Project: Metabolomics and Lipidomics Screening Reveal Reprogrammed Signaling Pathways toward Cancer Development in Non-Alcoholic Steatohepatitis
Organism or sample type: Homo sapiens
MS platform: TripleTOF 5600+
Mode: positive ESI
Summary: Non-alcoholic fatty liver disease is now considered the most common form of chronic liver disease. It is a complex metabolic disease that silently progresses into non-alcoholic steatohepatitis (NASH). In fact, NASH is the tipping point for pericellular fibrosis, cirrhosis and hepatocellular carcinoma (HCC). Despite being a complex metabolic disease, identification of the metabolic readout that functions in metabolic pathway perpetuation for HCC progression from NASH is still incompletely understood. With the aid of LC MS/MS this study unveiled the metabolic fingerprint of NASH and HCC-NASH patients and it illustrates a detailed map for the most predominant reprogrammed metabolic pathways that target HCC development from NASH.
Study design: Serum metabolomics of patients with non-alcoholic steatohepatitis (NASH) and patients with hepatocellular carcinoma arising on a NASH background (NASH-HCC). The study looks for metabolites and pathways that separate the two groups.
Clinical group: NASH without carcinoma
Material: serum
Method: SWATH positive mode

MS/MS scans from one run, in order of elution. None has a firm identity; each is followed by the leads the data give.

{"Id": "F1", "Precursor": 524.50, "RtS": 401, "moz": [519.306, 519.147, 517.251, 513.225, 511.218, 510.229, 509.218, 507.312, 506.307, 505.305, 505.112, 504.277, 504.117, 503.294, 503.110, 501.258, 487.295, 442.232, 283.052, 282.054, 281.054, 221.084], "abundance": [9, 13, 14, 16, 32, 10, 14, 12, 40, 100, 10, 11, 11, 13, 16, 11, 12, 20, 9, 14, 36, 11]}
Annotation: Reads as siloxane background ion. A better scan would help confirm this. Estimated probability 0.93.

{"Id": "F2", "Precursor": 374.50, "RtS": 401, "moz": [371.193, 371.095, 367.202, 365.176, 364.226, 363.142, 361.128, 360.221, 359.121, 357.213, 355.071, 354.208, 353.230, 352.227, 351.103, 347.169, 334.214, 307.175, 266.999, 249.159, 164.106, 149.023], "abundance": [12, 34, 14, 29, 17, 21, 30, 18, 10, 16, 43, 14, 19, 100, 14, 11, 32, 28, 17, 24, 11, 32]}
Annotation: Reads as siloxane background ion. A better scan would help confirm this. Estimated probability 0.93.

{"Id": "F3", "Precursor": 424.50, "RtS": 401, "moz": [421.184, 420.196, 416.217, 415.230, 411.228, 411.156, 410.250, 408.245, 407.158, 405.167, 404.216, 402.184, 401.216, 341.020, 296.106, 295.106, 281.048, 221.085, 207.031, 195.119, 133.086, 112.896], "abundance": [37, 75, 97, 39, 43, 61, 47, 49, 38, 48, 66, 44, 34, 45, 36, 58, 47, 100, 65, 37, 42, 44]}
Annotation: Reads as siloxane background ion. A better scan would help confirm this. Estimated probability 0.93.

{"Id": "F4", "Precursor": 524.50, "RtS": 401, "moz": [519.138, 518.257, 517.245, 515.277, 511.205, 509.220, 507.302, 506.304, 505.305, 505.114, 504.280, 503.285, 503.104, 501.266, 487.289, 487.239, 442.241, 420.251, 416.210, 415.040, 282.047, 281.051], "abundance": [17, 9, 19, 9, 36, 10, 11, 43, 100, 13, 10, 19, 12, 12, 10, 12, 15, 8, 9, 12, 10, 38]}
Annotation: Reads as siloxane background ion. A better scan would help confirm this. Estimated probability 0.93.

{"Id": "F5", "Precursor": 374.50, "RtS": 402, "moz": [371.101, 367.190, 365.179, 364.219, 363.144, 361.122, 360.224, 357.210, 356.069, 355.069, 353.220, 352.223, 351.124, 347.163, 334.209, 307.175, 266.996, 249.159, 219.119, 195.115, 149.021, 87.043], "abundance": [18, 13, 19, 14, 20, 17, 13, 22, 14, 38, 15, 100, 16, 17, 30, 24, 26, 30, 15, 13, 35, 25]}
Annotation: Reads as siloxane background ion. A better scan would help confirm this. Estimated probability 0.93.

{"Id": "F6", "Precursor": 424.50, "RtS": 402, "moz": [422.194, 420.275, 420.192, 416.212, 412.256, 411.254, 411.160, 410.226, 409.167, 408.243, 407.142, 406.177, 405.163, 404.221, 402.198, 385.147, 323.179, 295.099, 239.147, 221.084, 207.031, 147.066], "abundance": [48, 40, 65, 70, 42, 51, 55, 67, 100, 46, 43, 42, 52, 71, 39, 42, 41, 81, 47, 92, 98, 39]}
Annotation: Reads as siloxane background ion. A better scan would help confirm this. Estimated probability 0.93.

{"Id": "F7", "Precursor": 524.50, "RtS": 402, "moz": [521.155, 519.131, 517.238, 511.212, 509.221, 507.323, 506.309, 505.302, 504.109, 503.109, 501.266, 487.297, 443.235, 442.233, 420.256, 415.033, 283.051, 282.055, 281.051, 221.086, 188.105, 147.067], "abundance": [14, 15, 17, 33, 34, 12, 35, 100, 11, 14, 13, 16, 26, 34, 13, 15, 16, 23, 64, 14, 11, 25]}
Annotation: Reads as siloxane background ion. A better scan would help confirm this. Estimated probability 0.93.

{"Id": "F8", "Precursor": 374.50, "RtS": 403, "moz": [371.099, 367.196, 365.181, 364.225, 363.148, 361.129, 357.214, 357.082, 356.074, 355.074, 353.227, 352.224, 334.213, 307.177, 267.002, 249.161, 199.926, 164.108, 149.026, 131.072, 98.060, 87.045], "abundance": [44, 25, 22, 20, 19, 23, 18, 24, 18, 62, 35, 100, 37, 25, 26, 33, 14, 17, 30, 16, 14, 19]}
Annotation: Reads as siloxane background ion. A better scan would help confirm this. Estimated probability 0.93.

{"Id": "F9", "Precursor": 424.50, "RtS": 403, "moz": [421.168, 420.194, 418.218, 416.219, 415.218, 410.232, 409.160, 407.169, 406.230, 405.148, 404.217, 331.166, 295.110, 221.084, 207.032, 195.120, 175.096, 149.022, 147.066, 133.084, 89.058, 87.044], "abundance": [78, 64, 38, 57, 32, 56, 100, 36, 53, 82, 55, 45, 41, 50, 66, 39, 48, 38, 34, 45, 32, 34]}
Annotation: Reads as siloxane background ion. A better scan would help confirm this. Estimated probability 0.93.

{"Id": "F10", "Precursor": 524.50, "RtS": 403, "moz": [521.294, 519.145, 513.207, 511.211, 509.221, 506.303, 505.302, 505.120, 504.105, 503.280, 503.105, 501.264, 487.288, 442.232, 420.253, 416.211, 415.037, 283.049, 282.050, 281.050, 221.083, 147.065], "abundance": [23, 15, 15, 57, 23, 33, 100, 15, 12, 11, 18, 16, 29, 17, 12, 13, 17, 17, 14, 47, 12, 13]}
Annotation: Reads as siloxane background ion. A better scan would help confirm this. Estimated probability 0.93.

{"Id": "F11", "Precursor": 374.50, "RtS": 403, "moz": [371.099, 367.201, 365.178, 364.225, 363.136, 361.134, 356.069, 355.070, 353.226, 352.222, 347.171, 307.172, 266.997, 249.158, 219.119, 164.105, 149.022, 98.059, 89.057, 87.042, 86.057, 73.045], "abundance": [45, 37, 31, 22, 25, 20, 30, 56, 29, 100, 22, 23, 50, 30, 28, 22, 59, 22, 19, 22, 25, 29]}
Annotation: Reads as siloxane background ion. A better scan would help confirm this. Estimated probability 0.93.

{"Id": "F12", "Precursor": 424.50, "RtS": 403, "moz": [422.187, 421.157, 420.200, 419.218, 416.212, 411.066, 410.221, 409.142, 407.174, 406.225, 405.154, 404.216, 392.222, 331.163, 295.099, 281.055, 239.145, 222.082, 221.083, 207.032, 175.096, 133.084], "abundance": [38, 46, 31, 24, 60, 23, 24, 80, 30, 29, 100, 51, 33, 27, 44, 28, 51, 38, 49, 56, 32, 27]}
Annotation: Reads as siloxane background ion. A better scan would help confirm this. Estimated probability 0.93.

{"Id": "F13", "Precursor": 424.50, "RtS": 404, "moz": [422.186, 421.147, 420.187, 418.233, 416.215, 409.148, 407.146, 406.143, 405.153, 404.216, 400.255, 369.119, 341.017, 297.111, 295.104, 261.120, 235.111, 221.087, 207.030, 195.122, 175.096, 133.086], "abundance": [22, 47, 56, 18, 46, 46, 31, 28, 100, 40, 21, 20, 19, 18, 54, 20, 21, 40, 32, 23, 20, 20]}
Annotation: Reads as siloxane background ion. A better scan would help confirm this. Estimated probability 0.93.

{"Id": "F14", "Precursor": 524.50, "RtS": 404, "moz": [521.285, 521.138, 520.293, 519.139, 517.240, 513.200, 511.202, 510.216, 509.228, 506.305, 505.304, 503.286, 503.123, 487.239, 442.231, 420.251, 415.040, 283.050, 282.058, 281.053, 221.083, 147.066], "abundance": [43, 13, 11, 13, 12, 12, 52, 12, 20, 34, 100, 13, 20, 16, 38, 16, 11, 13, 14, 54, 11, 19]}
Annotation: Reads as siloxane background ion. A better scan would help confirm this. Estimated probability 0.93.

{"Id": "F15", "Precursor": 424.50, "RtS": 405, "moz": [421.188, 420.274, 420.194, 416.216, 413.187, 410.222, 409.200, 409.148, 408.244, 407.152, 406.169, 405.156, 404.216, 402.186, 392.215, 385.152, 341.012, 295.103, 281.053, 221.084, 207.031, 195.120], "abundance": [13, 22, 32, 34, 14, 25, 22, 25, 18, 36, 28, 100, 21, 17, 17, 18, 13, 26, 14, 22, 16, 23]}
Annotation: Reads as siloxane background ion. A better scan would help confirm this. Estimated probability 0.93.

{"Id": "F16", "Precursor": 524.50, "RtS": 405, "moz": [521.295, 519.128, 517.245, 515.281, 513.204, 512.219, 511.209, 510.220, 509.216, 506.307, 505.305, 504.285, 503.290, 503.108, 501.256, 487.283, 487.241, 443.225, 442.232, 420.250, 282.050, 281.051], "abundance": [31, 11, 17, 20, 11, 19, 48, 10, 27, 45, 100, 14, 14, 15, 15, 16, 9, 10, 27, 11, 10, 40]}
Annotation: Reads as siloxane background ion. A better scan would help confirm this. Estimated probability 0.93.

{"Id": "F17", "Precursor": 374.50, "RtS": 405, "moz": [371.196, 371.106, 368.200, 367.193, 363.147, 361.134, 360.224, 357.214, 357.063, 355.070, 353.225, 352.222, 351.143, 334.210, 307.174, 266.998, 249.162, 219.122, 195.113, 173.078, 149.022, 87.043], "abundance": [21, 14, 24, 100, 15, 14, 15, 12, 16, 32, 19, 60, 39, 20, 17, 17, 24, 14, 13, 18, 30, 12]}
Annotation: Reads as siloxane background ion. A better scan would help confirm this. Estimated probability 0.93.

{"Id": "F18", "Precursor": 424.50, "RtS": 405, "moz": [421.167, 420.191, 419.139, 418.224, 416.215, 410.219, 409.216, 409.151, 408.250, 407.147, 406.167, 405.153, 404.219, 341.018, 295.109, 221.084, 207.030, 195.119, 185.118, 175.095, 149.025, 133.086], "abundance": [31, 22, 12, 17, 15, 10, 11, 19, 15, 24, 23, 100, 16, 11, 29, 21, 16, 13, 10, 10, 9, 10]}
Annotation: Reads as siloxane background ion. A better scan would help confirm this. Estimated probability 0.93.

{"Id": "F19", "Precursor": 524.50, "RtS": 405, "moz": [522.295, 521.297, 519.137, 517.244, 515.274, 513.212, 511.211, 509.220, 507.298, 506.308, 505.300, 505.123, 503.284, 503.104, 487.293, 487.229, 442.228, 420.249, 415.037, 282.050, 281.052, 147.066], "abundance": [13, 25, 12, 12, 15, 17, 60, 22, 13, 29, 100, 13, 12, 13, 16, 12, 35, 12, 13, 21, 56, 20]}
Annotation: Reads as siloxane background ion. A better scan would help confirm this. Estimated probability 0.93.

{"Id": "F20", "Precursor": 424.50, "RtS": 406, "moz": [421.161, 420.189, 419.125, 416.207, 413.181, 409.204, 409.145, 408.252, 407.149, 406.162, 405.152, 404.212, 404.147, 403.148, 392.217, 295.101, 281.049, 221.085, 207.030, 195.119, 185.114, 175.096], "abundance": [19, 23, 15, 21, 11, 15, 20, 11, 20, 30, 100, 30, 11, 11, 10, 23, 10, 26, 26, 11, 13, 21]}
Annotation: Reads as siloxane background ion. A better scan would help confirm this. Estimated probability 0.93.

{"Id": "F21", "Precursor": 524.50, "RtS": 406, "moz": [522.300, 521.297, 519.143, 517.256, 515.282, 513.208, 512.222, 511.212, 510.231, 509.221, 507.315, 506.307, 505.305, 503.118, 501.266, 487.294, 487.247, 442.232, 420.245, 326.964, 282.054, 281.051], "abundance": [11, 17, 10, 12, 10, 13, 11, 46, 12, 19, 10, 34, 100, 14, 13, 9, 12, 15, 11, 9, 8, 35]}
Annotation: Reads as siloxane background ion. A better scan would help confirm this. Estimated probability 0.93.

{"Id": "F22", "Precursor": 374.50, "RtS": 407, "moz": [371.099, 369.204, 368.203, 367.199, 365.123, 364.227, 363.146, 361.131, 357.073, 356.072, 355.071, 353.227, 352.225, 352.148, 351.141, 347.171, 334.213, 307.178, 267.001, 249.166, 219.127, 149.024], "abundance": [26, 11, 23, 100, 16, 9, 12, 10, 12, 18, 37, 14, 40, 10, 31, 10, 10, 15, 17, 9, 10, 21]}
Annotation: Reads as siloxane background ion. A better scan would help confirm this. Estimated probability 0.93.
